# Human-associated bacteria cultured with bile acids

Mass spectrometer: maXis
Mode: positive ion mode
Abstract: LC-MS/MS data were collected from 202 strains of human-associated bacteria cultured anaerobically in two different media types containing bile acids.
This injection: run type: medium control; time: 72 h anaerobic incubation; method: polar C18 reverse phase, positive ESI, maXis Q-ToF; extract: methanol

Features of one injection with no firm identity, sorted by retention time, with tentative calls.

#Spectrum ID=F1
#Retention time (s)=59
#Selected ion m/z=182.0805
81.0437 8.7
85.0644 6.8 <C5H9O+ (loss of C4H3NO2)>
86.0965 20.1
91.0548 100.0 <C7H7+ (loss of C2H5NO3)>
92.0558 9.1
95.0598 9.1
97.9673 17.2
104.1076 6.1
109.0503 7.4
110.0708 50.5
110.9611 7.2
113.9629 32.5
114.0501 6.8
115.9454 9.1
115.9775 7.1
116.0487 7.1 <C8H6N+ (loss of CH6O3)>
116.0608 6.8
118.0646 12.5 <C8H8N+ (loss of CH2O2 + H2O)>
119.0482 78.2 <C8H7O+ (loss of CH5NO2)>
120.0797 10.2
121.0731 8.1
122.0673 7.9
123.0447 17.2 <C7H7O2+ (loss of C2H5NO)>
123.0797 8.9 <C8H11O+ (loss of CHNO2)>
124.9848 6.8
128.1000 6.8
128.9845 6.2
130.9590 6.1
136.0276 7.2
136.0749 37.4 <C8H10NO+ (loss of CH2O2)>
138.0695 6.9
138.9603 11.1
144.0812 11.7
150.0015 6.2
159.0761 6.9
170.0602 7.9
-> Best ion formula, uncertain: C9H12NO3+. Confidence 0.84.

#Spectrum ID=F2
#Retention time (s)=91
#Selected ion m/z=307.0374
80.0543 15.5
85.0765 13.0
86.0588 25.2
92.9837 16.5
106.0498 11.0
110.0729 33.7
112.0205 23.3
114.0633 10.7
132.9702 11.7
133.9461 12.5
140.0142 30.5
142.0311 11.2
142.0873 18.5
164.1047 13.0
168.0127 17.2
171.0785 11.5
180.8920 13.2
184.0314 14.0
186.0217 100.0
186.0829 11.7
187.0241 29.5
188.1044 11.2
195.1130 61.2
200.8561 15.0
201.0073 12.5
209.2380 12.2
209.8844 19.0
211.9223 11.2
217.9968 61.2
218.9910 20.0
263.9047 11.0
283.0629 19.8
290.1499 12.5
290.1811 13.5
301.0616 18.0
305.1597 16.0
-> Fragments with one fitting formula: 106.0498 C3H8NO3+, 85.0765 C4H9N2+. No formula scored well. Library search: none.

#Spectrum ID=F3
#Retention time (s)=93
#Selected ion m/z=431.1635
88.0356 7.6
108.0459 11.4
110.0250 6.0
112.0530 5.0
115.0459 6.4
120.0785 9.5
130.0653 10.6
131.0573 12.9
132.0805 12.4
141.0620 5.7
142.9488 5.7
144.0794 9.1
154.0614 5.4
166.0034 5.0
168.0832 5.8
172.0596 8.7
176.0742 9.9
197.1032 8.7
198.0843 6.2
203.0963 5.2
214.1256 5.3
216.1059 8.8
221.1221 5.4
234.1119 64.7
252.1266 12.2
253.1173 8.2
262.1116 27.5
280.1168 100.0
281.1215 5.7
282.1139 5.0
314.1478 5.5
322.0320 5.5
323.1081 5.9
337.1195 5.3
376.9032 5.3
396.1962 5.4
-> Fragments with one fitting formula: 154.0614 C6H8N3O2+, 132.0805 C9H10N+, 130.0653 C9H8N+. No formula scored well. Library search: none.

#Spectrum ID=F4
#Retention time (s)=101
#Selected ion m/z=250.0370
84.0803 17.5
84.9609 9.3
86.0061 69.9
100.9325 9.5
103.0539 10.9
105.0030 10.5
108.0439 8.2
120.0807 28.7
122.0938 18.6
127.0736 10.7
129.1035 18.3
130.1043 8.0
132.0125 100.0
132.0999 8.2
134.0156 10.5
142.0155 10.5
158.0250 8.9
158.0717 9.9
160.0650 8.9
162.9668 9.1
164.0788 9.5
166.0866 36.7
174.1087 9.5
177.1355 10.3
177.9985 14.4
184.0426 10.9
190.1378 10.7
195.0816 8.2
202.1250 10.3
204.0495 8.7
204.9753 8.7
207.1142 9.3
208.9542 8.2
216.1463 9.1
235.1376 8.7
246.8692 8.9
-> Fragments with one fitting formula: 103.0539 C8H7+, 84.0803 C5H10N+. No formula scored well. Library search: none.

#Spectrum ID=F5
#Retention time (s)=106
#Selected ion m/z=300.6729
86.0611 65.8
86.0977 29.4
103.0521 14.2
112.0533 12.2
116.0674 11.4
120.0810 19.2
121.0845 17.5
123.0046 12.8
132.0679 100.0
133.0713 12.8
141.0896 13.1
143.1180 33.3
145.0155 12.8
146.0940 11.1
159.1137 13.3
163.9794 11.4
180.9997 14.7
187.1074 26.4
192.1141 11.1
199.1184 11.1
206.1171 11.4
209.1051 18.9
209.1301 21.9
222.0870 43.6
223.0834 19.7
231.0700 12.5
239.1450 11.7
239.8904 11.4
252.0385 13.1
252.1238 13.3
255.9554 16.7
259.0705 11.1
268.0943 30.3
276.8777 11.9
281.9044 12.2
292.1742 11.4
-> No formula scored well. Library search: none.

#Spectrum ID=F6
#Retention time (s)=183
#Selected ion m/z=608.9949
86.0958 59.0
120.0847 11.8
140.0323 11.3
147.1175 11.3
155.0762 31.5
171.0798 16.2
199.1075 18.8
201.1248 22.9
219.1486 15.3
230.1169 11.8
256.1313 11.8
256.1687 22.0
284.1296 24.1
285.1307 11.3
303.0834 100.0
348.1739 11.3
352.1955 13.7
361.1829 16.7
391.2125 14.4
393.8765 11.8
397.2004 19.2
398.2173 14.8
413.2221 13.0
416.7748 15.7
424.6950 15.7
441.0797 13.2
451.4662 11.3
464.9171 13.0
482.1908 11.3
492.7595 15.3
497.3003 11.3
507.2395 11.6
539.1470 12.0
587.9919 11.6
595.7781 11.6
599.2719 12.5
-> Fragments with one fitting formula: 86.0958 C5H12N+. No formula scored well. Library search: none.
